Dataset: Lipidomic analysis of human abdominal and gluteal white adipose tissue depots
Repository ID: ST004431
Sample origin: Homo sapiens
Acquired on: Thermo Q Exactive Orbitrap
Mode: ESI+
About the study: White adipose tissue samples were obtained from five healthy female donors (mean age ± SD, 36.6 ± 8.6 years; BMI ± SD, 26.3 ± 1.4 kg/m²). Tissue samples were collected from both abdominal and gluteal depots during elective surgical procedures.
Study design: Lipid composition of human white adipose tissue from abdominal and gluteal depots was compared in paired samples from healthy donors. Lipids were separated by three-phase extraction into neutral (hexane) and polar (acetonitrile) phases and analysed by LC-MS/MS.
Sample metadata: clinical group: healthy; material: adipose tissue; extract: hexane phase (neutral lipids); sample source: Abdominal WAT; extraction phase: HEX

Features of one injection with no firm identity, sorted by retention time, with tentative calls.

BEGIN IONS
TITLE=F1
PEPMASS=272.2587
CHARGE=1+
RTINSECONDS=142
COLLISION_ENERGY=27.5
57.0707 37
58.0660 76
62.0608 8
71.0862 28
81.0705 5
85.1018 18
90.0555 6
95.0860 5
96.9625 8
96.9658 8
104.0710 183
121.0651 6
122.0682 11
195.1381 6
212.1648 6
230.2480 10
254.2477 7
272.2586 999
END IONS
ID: Tentatively 2-(Dodecyldimethylammonio)acetate, CCCCCCCCCCCC[N+](C)(C)CC(=O)[O-] or a related isomer (C16H33NO2, [M+H]+). Likely class: Carboxylic acids and derivatives. (p = 0.68).
Structure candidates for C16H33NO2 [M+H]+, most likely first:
  2-(Dodecyldimethylammonio)acetate, CCCCCCCCCCCC[N+](C)(C)CC(=O)[O-] (0.68)
  something else (0.32)
Annotated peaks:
  272.2586: C16H34NO2+ precursor
  230.2480: C14H32NO+
  104.0710: C4H10NO2+
  85.1018: C6H13+
  71.0862: C5H11+
  62.0608: C2H8NO+
  58.0660: C3H8N+
  57.0707: C4H9+

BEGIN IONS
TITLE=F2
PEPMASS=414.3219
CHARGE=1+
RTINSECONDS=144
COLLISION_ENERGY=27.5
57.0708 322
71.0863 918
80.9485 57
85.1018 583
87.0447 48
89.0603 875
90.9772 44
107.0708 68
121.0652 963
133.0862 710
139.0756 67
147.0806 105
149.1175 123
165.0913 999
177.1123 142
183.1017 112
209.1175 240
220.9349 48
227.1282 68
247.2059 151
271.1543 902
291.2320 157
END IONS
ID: Tentatively nonoxynol 4, CCCCCCCCCc1ccc(OCCOCCOCCOCCO)cc1 or a related isomer (C23H40O5, [M+NH4]+). (p = 0.51).
Structure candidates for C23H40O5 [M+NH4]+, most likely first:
  CCCCCCC(C)(C)c1ccc(OCCOCCOCCOCCO)cc1 (0.30)
  nonoxynol 4, CCCCCCCCCc1ccc(OCCOCCOCCOCCO)cc1 (0.15)
  something else (0.55)
Annotated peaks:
  271.1543: C14H23O5+
  227.1282: C12H19O4+
  209.1175: C12H17O3+
  183.1017: C10H15O3+
  165.0913: C10H13O2+
  147.0806: C10H11O+
  139.0756: C8H11O2+
  121.0652: C8H9O+
  107.0708: C4H11O3+
  87.0447: C4H7O2+
  85.1018: C6H13+
  71.0863: C5H11+
  57.0708: C4H9+

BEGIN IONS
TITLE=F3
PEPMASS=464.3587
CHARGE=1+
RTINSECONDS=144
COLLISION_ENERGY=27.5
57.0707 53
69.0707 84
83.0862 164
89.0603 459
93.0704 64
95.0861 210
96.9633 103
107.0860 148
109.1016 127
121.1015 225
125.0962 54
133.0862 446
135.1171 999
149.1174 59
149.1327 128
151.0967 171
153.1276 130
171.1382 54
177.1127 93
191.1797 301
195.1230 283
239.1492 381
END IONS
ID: Ion formula probably C24H50NO7+. This spectrum alone may not be enough to confirm it. (p = 0.81).
Structure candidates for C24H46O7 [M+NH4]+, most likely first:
  Tetraethylene glycol di(2-ethylhexanoate), CCCCC(CC)C(=O)OCCOCCOCCOCCOC(=O)C(CC)CCCC (0.48)
  2-[2-[2-(2-octanoyloxyethoxy)ethoxy]ethoxy]ethyl octanoate, CCCCCCCC(=O)OCCOCCOCCOCCOC(=O)CCCCCCC (0.03)
  something else (0.49)
Annotated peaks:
  239.1492: C10H23O6+
  195.1230: C8H19O5+
  191.1797: C14H23+
  171.1382: C10H19O2+
  153.1276: C10H17O+
  151.0967: C6H15O4+
  125.0962: C8H13O+
  109.1016: C8H13+
  107.0860: C8H11+
  95.0861: C7H11+
  93.0704: C7H9+
  83.0862: C6H11+
  69.0707: C5H9+
  57.0707: C4H9+

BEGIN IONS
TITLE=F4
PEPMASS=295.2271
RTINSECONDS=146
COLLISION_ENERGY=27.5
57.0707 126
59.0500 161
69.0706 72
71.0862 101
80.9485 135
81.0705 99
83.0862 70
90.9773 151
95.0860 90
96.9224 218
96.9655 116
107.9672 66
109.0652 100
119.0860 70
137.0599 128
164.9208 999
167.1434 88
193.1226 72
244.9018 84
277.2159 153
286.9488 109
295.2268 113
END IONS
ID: C18H31O3+; most likely C18H30O3 as [M+H]+. No structure assigned. Some main peaks are unassigned, so the spectrum may be mixed. The spectrum may be mixed.

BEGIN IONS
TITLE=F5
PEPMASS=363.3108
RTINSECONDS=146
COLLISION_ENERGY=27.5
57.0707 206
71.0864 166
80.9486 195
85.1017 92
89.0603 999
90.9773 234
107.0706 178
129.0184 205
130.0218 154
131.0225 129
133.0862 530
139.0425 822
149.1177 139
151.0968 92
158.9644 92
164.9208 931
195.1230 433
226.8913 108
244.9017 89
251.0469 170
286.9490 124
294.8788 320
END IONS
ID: Likely 3,6,9,12-Tetraoxatetracosan-1-ol, CCCCCCCCCCCCOCCOCCOCCOCCO or a close isomer (C20H42O5, [M+H]+). Some main peaks are unassigned, so the spectrum may be mixed. The spectrum may be mixed.

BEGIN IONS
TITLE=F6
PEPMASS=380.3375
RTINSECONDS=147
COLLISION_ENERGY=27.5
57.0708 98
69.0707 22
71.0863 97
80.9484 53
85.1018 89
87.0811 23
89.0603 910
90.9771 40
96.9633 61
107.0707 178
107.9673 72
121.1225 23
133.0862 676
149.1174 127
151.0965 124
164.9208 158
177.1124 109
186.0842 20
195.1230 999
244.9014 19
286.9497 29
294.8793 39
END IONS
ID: Likely 3,6,9,12-Tetraoxatetracosan-1-ol, CCCCCCCCCCCCOCCOCCOCCOCCO or a close isomer (C20H42O5, [M+NH4]+). Likely class: Organooxygen compounds. (p = 0.82).
Structure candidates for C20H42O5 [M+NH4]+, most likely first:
  3,6,9,12-Tetraoxatetracosan-1-ol, CCCCCCCCCCCCOCCOCCOCCOCCO (0.35)
  2-[2-[2-(2-dodecan-2-yloxyethoxy)ethoxy]ethoxy]ethanol, CCCCCCCCCCC(C)OCCOCCOCCOCCO (0.09)
  2-[2-[2-(2-dodecan-3-yloxyethoxy)ethoxy]ethoxy]ethanol, CCCCCCCCCC(CC)OCCOCCOCCOCCO (0.06)
  something else (0.50)
Annotated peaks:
  195.1230: C8H19O5+
  151.0965: C6H15O4+
  107.0707: C4H11O3+
  85.1018: C6H13+
  71.0863: C5H11+
  57.0708: C4H9+

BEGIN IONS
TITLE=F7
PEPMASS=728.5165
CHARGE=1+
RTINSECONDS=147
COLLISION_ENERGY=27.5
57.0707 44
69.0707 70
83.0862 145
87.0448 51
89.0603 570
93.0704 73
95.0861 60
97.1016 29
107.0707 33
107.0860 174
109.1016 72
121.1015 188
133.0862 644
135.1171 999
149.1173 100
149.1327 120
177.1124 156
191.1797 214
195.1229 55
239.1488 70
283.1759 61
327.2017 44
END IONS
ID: Ion formula probably C36H74NO13+. This spectrum alone may not be enough to confirm it. (p = 0.81).
Structure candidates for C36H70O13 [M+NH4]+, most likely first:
  CCCCCCCCCC(=O)OCCOCCOCCOCCOCCOCCOCCOCCOCCOCCOC(=O)CCCCC (0.12)
  CCCCC(CC)C(=O)OCCOCCOCCOCCOCCOCCOCCOCCOCCOCCOC(=O)C(CC)CCCC (0.08)
  CCCCCCCC(=O)OCCOCCOCCOCCOCCOCCOCCOCCOCCOCCOC(=O)C(CC)CCCC (0.04)
  something else (0.76)
Annotated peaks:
  327.2017: C14H31O8+
  283.1759: C12H27O7+
  195.1229: C8H19O5+
  191.1797: C14H23+
  177.1124: C8H17O4+
  133.0862: C6H13O3+
  109.1016: C8H13+
  107.0860: C8H11+
  95.0861: C7H11+
  93.0704: C7H9+
  89.0603: C4H9O2+
  87.0448: C4H7O2+
  83.0862: C6H11+
  69.0707: C5H9+
  57.0707: C4H9+

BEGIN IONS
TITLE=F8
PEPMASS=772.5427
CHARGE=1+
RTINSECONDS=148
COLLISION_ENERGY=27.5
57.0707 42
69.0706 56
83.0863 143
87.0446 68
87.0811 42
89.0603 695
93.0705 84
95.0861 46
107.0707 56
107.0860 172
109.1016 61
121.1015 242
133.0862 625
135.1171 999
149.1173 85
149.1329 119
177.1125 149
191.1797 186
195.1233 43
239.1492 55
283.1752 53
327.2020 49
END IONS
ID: Ion formula probably C38H78NO14+. This spectrum alone may not be enough to confirm it. (p = 0.80).
Annotated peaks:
  327.2020: C14H31O8+
  239.1492: C10H23O6+
  195.1233: C8H19O5+
  191.1797: C14H23+
  177.1125: C8H17O4+
  133.0862: C6H13O3+
  109.1016: C8H13+
  107.0860: C8H11+
  107.0707: C4H11O3+
  95.0861: C7H11+
  93.0705: C7H9+
  89.0603: C4H9O2+
  87.0811: C5H11O+
  87.0446: C4H7O2+
  83.0863: C6H11+
  69.0706: C5H9+
  57.0707: C4H9+

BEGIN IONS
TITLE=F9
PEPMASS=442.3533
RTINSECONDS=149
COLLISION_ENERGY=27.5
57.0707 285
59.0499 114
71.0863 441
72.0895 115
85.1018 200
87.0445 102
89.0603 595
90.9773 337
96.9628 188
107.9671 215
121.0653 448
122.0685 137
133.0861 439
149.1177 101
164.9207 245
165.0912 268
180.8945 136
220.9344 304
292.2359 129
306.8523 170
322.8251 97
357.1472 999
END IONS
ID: Ion formula probably C25H48NO5+. (p = 0.65).
Structure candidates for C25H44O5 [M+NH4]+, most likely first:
  CCCCCCCCCc1ccc(OCCOCCOCCOCCOCC)cc1 (0.10)
  CCCCCCCCCCCc1ccc(OCCOCCOCCOCCO)cc1 (in silico) (0.04)
  something else (0.86)
Annotated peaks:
  165.0912: C10H13O2+
  121.0653: C8H9O+
  87.0445: C4H7O2+
  85.1018: C6H13+
  71.0863: C5H11+
  59.0499: C3H7O+
  57.0707: C4H9+

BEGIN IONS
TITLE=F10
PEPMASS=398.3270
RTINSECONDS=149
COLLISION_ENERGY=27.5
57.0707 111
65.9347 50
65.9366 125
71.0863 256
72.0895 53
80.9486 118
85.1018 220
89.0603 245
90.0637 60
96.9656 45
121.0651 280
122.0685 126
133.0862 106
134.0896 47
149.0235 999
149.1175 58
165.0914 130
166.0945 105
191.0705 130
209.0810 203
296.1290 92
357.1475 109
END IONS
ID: C23H44NO4+; most likely C23H40O4 as [M+NH4]+. No structure assigned. The spectrum may be mixed.

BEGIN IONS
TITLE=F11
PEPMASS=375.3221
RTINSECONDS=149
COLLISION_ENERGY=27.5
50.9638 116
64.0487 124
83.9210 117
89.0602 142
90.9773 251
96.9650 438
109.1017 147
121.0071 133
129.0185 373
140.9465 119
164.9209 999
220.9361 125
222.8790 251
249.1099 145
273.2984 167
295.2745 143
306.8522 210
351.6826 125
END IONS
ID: Fragments with one fitting formula: 109.1017 C8H13+, 89.0602 C4H9O2+.

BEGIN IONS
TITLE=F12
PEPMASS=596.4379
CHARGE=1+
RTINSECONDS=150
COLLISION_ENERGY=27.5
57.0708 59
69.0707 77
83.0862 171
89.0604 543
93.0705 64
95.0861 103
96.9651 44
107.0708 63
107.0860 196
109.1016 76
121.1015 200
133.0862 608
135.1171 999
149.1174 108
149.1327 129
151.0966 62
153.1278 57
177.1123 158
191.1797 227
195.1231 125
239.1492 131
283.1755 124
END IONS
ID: Ion formula probably C30H62NO10+. (p = 0.52).
Annotated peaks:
  283.1755: C12H27O7+
  239.1492: C10H23O6+
  195.1231: C8H19O5+
  191.1797: C14H23+
  177.1123: C8H17O4+
  153.1278: C10H17O+
  151.0966: C6H15O4+
  133.0862: C6H13O3+
  109.1016: C8H13+
  107.0860: C8H11+
  107.0708: C4H11O3+
  95.0861: C7H11+
  93.0705: C7H9+
  89.0604: C4H9O2+
  83.0862: C6H11+
  69.0707: C5H9+
  57.0708: C4H9+

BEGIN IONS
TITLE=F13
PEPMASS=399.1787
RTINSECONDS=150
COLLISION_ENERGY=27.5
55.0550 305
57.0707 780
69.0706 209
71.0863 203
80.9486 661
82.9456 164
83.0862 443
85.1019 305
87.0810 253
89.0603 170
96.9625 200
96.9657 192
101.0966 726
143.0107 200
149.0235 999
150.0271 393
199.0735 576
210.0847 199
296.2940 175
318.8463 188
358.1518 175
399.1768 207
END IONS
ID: [M+K]+ of C18H32O7, probably Tributyl citrate, CCCCOC(=O)CC(O)(CC(=O)OCCCC)C(=O)OCCCC. Likely class: Carboxylic acids and derivatives. Another ion of the same compound would help confirm this. (p = 0.77).
Annotated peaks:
  399.1768: C18H32KO7+ precursor
  199.0735: C8H16KO3+
  149.0235: C8H5O3+
  143.0107: C4H8KO3+
  101.0966: C6H13O+
  89.0603: C4H9O2+
  87.0810: C5H11O+
  85.1019: C6H13+
  83.0862: C6H11+
  71.0863: C5H11+
  69.0706: C5H9+
  57.0707: C4H9+
  55.0550: C4H7+

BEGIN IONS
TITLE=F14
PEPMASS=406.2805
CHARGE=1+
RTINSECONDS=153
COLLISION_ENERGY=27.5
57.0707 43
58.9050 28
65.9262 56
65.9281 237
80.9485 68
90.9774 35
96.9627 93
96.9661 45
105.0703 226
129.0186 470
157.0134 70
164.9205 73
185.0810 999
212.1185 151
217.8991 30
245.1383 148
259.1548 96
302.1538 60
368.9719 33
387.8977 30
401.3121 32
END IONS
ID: Tentatively CCCCCCOC(=O)C(O)(CC(=O)OCCCC)CC(=O)OCCCC or a related isomer (C20H36O7, [M+NH4]+). Likely class: Carboxylic acids and derivatives. (p = 0.52).
Structure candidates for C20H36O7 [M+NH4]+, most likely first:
  CCCCCCOC(=O)C(O)(CC(=O)OCCCC)CC(=O)OCCCC (0.41)
  CCCCCCOC(=O)CC(O)(CC(=O)OCCCC)C(=O)OCCCC (in silico) (0.07)
  something else (0.52)
Annotated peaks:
  259.1548: C13H23O5+
  185.0810: C9H13O4+
  157.0134: C6H5O5+
  129.0186: C5H5O4+
  105.0703: C8H9+
  57.0707: C4H9+

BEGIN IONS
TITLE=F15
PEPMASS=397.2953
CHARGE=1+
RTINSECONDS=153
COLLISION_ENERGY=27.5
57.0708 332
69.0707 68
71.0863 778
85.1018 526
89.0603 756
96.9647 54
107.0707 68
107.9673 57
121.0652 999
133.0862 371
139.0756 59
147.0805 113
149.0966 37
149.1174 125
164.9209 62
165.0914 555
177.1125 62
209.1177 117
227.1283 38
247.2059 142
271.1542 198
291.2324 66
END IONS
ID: Tentatively nonoxynol 4, CCCCCCCCCc1ccc(OCCOCCOCCOCCO)cc1 or a related isomer (C23H40O5, [M+H]+). (p = 0.51).
Structure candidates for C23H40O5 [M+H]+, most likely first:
  CCCCCCC(C)(C)c1ccc(OCCOCCOCCOCCO)cc1 (0.17)
  nonoxynol 4, CCCCCCCCCc1ccc(OCCOCCOCCOCCO)cc1 (0.15)
  something else (0.68)
Annotated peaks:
  291.2324: C19H31O2+
  247.2059: C17H27O+
  209.1177: C12H17O3+
  165.0914: C10H13O2+
  147.0805: C10H11O+
  139.0756: C8H11O2+
  121.0652: C8H9O+
  107.0707: C4H11O3+
  85.1018: C6H13+
  71.0863: C5H11+
  69.0707: C5H9+
  57.0708: C4H9+

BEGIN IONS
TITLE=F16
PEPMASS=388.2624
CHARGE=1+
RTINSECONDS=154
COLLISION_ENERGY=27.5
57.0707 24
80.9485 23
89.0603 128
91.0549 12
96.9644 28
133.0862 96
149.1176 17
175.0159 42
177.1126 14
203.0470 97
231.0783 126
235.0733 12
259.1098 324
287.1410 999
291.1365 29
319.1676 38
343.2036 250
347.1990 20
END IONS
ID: C20H39NO4P+; most likely C20H35O4P as [M+NH4]+. No structure assigned. (p = 0.88).
Annotated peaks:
  343.2036: C18H32O4P+
  287.1410: C14H24O4P+
  259.1098: C12H20O4P+
  231.0783: C10H16O4P+
  203.0470: C8H12O4P+
  175.0159: C6H8O4P+

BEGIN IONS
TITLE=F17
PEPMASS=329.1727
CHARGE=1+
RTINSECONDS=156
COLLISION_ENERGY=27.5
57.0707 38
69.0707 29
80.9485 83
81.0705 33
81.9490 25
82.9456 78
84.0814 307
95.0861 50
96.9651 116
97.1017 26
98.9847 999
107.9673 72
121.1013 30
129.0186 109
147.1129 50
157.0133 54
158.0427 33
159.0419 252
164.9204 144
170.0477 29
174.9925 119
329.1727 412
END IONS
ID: Fragments with one fitting formula: 95.0861 C7H11+, 84.0814 C5H10N+.

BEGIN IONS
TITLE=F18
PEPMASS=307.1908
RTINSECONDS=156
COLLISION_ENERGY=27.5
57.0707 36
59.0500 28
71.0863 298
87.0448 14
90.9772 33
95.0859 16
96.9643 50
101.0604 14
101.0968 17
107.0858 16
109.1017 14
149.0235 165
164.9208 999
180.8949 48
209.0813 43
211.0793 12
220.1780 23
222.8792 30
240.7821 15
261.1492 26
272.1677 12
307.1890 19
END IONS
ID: C18H27O4+; most likely C18H26O4 as [M+H]+. No structure assigned. Some main peaks are unassigned, so the spectrum may be mixed.

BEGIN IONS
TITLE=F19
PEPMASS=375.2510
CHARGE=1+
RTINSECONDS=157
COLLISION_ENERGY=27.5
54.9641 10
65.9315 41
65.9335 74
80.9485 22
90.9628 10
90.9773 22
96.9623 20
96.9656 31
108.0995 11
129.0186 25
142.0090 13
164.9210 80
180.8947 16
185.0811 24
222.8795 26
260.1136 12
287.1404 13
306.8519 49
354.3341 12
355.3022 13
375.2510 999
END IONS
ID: Ion formula C21H36NaO4+; adduct and structure open. Another ion of the same compound would help confirm this.

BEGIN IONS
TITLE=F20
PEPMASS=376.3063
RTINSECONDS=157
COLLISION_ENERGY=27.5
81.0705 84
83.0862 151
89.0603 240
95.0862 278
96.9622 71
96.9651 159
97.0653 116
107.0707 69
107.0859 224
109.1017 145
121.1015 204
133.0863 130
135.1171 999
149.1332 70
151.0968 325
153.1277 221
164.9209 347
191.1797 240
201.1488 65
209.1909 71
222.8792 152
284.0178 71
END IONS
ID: Ion formula probably C20H42NO5+. (p = 0.67).
Annotated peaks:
  201.1488: C11H21O3+
  191.1797: C14H23+
  153.1277: C10H17O+
  151.0968: C6H15O4+
  109.1017: C8H13+
  107.0859: C8H11+
  107.0707: C4H11O3+
  97.0653: C6H9O+
  95.0862: C7H11+
  83.0862: C6H11+
  81.0705: C6H9+

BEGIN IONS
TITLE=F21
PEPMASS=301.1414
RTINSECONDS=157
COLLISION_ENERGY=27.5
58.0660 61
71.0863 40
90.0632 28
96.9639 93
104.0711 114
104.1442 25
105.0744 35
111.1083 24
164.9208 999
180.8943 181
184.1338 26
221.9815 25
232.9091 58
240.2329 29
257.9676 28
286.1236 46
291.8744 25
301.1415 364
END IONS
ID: Ion formula C16H22NaO4+; adduct and structure open. Another ion of the same compound would help confirm this. Some main peaks are unassigned, so the spectrum may be mixed.

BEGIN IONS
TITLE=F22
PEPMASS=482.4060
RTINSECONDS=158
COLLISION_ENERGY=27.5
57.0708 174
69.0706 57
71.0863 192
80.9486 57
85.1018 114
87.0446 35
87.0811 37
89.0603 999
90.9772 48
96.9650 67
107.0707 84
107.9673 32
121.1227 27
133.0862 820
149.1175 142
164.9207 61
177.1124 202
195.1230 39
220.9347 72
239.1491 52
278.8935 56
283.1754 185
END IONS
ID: C25H56NO7+; most likely C25H52O7 as [M+NH4]+. No structure assigned. (p = 0.90).
Structure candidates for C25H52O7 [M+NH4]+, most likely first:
  CCCCCCCCCCCCCOCCOCCOCCOCCOCCOCCO (0.23)
  CCCCCCCCCCCC(C)OCCOCCOCCOCCOCCOCCO (in silico) (0.06)
  something else (0.71)
Annotated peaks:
  239.1491: C10H23O6+
  107.0707: C4H11O3+
  85.1018: C6H13+
  71.0863: C5H11+
  69.0706: C5H9+
  57.0708: C4H9+
